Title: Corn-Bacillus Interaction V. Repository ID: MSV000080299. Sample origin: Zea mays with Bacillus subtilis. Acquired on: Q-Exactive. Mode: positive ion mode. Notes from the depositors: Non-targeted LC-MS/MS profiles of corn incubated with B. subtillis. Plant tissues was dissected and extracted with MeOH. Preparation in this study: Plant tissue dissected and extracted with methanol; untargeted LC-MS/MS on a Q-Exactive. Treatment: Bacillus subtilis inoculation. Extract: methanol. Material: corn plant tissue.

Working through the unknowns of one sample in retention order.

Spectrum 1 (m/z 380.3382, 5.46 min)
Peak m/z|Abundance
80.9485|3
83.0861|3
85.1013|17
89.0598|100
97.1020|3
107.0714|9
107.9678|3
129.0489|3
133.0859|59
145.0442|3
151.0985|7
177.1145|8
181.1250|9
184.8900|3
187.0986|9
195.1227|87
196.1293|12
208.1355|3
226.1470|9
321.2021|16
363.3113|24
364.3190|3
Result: Likely 3,6,9,12-Tetraoxatetracosan-1-ol, CCCCCCCCCCCCOCCOCCOCCOCCO or a close isomer (C20H42O5, [M+NH4]+). Estimated probability 0.80.
Ranked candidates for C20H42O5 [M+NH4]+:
3,6,9,12-Tetraoxatetracosan-1-ol, CCCCCCCCCCCCOCCOCCOCCOCCO, p=80%
2-[2-[2-[2-(3-methylundecoxy)ethoxy]ethoxy]ethoxy]ethanol, CCCCCCCCC(C)CCOCCOCCOCCOCCO, p=6%
something else, p=14%
Annotated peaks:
363.3113 C20H43O5+ (loss of NH3)
195.1227 C8H19O5+ (loss of C12H27N)
107.0714 C4H11O3+
85.1013 C6H13+

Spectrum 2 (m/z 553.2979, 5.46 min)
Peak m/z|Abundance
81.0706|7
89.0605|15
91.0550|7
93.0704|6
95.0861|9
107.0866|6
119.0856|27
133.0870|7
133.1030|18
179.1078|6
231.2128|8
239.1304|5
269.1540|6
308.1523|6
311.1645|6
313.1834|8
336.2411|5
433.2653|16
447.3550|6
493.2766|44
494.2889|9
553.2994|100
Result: Precursor loses C2H4O2 to 493.2766.

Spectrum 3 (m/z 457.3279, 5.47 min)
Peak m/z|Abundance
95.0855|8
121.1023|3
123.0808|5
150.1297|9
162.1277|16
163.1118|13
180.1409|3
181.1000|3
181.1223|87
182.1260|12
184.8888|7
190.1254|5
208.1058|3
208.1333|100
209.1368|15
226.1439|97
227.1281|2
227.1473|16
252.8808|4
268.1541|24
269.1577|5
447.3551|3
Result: Ion formula probably C24H45N2O6+. Estimated probability 0.62.
Annotated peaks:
268.1541 C14H22NO4+ (loss of C10H23NO2)
226.1439 C12H20NO3+
208.1333 C12H18NO2+
181.1223 C11H17O2+
163.1118 C11H15O+
162.1277 C11H16N+
123.0808 C8H11O+
95.0855 C7H11+
